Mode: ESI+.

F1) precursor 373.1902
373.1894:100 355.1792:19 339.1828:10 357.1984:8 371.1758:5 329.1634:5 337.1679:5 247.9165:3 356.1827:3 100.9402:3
Neutral losses: H2O to 355.1792, 2 H2O to 337.1679. Formula: undetermined. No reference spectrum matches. tR 75 s.

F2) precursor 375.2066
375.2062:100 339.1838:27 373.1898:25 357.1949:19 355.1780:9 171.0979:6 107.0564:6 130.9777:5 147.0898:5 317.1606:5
Tentative composition C24H27N2O2+. This scan alone may not settle the call. tR 46 s.

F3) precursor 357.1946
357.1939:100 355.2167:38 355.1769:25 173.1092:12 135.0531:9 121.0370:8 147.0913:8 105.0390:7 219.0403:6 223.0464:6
Low-mass fragments fit 147.0913 C9H11N2+. Formula: undetermined. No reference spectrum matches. tR 98 s.

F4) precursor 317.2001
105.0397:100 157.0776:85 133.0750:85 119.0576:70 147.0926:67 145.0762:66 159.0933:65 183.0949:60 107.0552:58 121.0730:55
Low-mass fragments fit 145.0762 C9H9N2+. Formula: undetermined. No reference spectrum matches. tR 57 s.

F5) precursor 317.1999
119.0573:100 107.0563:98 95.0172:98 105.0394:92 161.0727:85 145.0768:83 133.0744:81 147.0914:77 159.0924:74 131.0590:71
Low-mass fragments fit 147.0914 C9H11N2+. Formula: undetermined. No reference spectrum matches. tR 76 s.

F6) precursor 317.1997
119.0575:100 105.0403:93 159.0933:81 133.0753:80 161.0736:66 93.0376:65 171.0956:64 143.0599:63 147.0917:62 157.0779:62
Low-mass fragments fit 147.0917 C9H11N2+, 143.0599 C9H7N2+. Formula: undetermined. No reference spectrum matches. tR 65 s.

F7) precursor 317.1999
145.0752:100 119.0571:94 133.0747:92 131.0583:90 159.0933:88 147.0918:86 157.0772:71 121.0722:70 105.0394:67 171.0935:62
Low-mass fragments fit 147.0918 C9H11N2+. Formula: undetermined. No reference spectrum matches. tR 64 s.

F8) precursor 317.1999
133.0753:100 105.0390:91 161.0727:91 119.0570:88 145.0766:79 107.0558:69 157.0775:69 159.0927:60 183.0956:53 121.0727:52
Low-mass fragments fit 145.0766 C9H9N2+. Formula: undetermined. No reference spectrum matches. tR 45 s.

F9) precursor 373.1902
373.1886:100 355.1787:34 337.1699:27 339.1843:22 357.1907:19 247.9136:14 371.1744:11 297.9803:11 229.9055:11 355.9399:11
Neutral losses: H2O to 355.1787. Formula candidates: C16H29N4O4S+ (32% of fragment height). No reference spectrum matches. tR 69 s.

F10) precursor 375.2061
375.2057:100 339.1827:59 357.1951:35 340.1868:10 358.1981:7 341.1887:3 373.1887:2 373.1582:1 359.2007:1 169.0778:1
Tentative composition C24H27N2O2+. This scan alone may not settle the call. tR 54 s.

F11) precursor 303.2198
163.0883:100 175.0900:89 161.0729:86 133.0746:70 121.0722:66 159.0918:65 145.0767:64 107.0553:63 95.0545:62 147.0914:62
Low-mass fragments fit 159.0918 C10H11N2+. Formula: undetermined. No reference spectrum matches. tR 84 s.

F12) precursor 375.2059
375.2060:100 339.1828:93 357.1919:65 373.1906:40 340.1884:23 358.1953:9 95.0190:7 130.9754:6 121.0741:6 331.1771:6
Tentative composition C24H27N2O2+. This scan alone may not settle the call. tR 66 s.

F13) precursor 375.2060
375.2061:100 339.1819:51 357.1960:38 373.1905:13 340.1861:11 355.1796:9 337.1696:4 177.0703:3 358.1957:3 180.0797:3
Tentative composition C24H27N2O2+. This scan alone may not settle the call. tR 58 s.

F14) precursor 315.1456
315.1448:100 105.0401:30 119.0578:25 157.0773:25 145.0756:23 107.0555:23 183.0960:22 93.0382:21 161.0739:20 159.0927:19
Low-mass fragments fit 145.0756 C9H9N2+. Formula: undetermined. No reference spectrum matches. tR 60 s.

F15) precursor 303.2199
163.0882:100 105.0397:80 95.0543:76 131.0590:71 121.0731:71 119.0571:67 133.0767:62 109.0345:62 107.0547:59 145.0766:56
Formula: undetermined. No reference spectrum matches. tR 88 s.

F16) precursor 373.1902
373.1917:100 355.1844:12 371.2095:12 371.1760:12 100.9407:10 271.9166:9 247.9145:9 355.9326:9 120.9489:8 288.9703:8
Tentative composition C24H25N2O2+. This scan alone may not settle the call. tR 107 s.

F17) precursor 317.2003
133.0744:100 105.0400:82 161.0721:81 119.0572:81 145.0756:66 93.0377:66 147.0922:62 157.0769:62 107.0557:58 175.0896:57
Low-mass fragments fit 147.0922 C9H11N2+, 145.0756 C9H9N2+. Formula: undetermined. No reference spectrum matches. tR 81 s.

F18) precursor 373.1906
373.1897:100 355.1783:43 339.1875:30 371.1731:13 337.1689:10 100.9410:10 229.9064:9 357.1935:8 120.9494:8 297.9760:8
Neutral losses: H2O to 355.1783, 2 H2O to 337.1689. Formula: undetermined. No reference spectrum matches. tR 71 s.

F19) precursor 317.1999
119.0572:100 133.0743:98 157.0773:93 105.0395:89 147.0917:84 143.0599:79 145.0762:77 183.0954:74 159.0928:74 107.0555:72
Low-mass fragments fit 147.0917 C9H11N2+, 145.0762 C9H9N2+, 143.0599 C9H7N2+. Formula: undetermined. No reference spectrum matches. tR 54 s.

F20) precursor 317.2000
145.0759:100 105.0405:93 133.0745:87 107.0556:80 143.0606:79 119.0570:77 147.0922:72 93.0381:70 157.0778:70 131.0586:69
Low-mass fragments fit 147.0922 C9H11N2+, 145.0759 C9H9N2+, 143.0606 C9H7N2+. Formula: undetermined. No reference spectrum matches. tR 115 s.

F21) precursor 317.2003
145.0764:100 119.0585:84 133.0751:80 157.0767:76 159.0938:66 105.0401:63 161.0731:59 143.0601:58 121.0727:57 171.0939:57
Low-mass fragments fit 145.0764 C9H9N2+, 143.0601 C9H7N2+. Formula: undetermined. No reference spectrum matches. tR 79 s.

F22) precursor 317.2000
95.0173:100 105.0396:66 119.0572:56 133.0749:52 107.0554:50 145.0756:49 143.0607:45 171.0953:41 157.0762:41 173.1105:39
Low-mass fragments fit 157.0762 C10H9N2+, 145.0756 C9H9N2+, 143.0607 C9H7N2+. Formula: undetermined. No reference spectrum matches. tR 74 s.

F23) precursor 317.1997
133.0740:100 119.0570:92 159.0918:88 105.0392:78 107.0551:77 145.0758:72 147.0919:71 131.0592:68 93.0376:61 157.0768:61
Low-mass fragments fit 159.0918 C10H11N2+, 147.0919 C9H11N2+, 145.0758 C9H9N2+. Formula: undetermined. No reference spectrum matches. tR 41 s.

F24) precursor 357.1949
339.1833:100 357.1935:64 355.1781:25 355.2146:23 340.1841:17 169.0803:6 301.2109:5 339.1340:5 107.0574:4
Neutral losses: H2O to 339.1833. Formula candidates: C17H30N2O4P+ (52% of fragment height). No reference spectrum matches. tR 105 s.

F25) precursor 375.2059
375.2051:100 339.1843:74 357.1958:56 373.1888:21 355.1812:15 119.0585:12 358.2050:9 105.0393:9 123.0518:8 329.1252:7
Tentative composition C24H27N2O2+. This scan alone may not settle the call. tR 42 s.

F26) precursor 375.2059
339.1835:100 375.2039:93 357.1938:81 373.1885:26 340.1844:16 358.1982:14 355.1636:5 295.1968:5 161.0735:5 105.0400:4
Neutral losses: H2O to 357.1938, 2 H2O to 339.1835. Formula: undetermined. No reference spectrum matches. tR 62 s.

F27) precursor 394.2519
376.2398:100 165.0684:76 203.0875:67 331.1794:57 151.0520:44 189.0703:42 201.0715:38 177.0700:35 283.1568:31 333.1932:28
Neutral losses: H2O to 376.2398. Formula: undetermined. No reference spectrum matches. tR 92 s.

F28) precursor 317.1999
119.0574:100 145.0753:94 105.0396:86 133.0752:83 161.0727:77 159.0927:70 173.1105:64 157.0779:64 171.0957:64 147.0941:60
Formula: undetermined. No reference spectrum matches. tR 43 s.

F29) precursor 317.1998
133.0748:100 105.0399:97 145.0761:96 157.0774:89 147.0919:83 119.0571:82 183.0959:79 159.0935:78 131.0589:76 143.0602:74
Low-mass fragments fit 147.0919 C9H11N2+, 145.0761 C9H9N2+, 143.0602 C9H7N2+. Formula: undetermined. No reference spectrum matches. tR 56 s.

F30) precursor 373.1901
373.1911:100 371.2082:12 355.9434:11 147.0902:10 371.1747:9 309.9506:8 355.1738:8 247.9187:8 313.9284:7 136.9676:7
Tentative composition C24H25N2O2+. This scan alone may not settle the call. tR 108 s.

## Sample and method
Organism or sample type: Sarcophyton glaucum
Mass spectrometer: maXis
Study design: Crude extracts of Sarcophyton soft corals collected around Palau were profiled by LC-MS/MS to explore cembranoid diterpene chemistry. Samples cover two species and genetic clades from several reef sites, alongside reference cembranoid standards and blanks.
Strain: S. glaucum clade F
Method: C18 reverse phase, ESI positive, maXis
Extract: dichloromethane-methanol (1:1)
Setting: KB Channel
Latitude and longitude as deposited: 7.31 N, 134.52 E
Material: soft coral crude extract
Data set: Sarcophyton coral samples from Palau
